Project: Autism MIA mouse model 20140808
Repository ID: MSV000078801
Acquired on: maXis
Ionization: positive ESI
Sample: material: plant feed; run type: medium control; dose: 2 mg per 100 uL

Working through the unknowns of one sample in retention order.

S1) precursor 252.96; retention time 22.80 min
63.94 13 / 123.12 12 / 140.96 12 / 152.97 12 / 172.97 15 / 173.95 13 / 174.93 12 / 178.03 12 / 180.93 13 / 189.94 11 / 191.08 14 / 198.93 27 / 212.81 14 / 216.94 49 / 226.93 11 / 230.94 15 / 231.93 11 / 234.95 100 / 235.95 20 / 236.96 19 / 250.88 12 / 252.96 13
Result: Likely inorganic or metal-containing ion. (p = 0.65)

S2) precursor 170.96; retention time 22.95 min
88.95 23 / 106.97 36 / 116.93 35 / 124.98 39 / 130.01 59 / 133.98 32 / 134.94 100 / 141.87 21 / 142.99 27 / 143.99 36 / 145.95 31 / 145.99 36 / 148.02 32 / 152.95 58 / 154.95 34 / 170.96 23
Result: Likely inorganic or metal-containing ion. (p = 0.65)

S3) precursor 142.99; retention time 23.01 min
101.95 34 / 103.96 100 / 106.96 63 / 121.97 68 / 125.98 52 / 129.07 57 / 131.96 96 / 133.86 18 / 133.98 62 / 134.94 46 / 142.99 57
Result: Likely inorganic or metal-containing ion. (p = 0.65)

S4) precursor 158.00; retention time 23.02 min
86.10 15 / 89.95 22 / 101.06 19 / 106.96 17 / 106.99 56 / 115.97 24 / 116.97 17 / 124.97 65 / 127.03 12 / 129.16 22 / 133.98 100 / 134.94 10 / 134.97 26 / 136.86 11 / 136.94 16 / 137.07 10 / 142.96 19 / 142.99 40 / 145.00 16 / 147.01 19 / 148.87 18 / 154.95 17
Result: Likely inorganic or metal-containing ion. (p = 0.65)

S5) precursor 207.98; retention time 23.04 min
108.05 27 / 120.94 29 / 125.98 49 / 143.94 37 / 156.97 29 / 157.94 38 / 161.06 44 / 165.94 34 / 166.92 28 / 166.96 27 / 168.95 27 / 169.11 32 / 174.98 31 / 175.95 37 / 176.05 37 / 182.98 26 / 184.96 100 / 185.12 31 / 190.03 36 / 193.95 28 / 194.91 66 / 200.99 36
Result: Likely inorganic or metal-containing ion. (p = 0.65)

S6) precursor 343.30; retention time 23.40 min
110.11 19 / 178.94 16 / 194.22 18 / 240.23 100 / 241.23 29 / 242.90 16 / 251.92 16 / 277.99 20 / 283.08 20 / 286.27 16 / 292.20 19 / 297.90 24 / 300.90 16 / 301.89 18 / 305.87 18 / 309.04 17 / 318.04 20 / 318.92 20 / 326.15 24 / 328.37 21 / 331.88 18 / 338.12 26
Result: Best ion formula, uncertain: C19H39N2O3+.

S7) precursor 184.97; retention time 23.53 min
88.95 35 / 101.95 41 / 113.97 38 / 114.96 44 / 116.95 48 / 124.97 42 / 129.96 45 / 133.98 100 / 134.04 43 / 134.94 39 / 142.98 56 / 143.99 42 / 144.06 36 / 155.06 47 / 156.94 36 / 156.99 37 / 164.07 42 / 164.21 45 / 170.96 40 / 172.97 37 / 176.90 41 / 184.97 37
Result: Likely inorganic or metal-containing ion. (p = 0.65)

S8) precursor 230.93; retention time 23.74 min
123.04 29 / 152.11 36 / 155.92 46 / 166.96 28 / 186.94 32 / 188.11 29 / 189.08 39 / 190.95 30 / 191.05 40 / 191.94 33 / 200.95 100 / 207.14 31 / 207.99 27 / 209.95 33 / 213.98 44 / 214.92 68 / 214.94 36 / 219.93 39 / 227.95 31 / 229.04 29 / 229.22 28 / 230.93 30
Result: Likely inorganic or metal-containing ion. (p = 0.65)

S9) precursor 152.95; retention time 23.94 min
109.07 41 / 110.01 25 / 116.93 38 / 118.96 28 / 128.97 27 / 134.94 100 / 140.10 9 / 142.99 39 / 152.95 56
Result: Likely inorganic or metal-containing ion. (p = 0.65)

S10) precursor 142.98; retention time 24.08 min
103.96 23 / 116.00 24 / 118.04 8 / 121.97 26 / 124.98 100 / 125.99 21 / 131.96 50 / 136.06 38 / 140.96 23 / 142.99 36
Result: Best ion formula, uncertain: C2H7O3S2+.

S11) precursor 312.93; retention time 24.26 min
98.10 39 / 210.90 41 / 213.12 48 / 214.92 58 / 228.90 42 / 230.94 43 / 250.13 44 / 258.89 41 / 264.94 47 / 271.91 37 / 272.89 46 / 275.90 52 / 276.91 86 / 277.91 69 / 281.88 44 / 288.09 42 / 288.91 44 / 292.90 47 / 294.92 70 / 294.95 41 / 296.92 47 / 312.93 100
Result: Likely inorganic or metal-containing ion. (p = 0.65)

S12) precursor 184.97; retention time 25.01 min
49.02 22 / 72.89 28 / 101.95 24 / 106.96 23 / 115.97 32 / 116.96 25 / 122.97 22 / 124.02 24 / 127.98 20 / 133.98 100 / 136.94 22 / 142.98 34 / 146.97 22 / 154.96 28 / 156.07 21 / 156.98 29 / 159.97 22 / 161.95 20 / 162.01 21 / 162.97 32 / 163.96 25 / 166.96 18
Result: Likely inorganic or metal-containing ion. (p = 0.65)

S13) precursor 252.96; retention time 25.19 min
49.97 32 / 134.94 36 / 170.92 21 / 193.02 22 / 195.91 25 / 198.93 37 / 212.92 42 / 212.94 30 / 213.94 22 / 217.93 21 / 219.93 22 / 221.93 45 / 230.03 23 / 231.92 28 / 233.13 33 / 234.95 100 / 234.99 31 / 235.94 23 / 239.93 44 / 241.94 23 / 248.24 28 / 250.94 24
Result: Likely inorganic or metal-containing ion. (p = 0.65)

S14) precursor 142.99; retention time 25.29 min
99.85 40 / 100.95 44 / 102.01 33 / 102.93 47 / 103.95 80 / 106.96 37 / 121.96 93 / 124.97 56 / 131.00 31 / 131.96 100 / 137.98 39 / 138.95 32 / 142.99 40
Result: Likely inorganic or metal-containing ion. (p = 0.65)

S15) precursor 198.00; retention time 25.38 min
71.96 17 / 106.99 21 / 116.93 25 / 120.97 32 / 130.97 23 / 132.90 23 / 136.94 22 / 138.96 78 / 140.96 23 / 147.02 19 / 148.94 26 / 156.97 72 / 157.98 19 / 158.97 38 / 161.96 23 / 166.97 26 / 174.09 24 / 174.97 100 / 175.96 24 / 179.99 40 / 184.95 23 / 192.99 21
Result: Likely inorganic or metal-containing ion. (p = 0.65)

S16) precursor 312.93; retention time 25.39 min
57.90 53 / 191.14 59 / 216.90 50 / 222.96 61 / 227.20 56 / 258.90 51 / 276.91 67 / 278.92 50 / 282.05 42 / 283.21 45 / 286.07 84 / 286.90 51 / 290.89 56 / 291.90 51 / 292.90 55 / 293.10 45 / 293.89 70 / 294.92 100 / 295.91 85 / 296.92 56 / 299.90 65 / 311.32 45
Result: Likely inorganic or metal-containing ion. (p = 0.65)

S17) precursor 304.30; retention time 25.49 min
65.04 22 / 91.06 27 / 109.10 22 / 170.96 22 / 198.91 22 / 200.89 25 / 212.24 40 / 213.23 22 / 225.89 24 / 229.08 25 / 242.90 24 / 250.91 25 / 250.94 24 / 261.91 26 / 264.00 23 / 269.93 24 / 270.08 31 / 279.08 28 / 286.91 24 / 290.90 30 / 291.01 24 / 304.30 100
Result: [M]+ of C21H38N; a weak lead is Benzododecinium, CCCCCCCCCCCC[N+](C)(C)Cc1ccccc1 or something close to it.

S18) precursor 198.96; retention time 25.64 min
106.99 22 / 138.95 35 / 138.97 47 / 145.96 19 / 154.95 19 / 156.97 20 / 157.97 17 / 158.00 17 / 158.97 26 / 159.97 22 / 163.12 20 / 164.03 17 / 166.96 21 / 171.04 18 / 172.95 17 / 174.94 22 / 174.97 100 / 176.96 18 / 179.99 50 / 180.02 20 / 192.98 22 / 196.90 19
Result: Likely inorganic or metal-containing ion. (p = 0.65)

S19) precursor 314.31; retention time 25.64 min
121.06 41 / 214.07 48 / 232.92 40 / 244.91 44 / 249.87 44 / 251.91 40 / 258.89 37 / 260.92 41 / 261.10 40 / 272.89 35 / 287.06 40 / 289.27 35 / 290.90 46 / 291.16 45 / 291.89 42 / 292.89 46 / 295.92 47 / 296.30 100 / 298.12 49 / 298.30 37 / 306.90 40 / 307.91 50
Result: Best ion formula, uncertain: C19H40NO2+.

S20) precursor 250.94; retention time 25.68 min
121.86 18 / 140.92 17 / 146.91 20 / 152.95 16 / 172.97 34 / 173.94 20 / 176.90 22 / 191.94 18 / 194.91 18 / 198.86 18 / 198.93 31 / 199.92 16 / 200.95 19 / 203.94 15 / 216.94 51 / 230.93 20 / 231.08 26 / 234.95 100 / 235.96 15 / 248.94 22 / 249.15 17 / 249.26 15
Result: Likely inorganic or metal-containing ion. (p = 0.65)

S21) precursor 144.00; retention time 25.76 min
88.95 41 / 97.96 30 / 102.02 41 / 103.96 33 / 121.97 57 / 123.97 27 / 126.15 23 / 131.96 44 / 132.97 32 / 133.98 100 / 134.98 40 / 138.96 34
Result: Likely inorganic or metal-containing ion. (p = 0.65)

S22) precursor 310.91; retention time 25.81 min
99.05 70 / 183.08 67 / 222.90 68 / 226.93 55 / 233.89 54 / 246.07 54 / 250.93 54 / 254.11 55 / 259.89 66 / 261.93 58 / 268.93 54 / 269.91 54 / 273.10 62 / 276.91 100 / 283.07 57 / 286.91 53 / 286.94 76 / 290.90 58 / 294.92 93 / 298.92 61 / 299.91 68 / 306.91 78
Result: Likely inorganic or metal-containing ion. (p = 0.65)
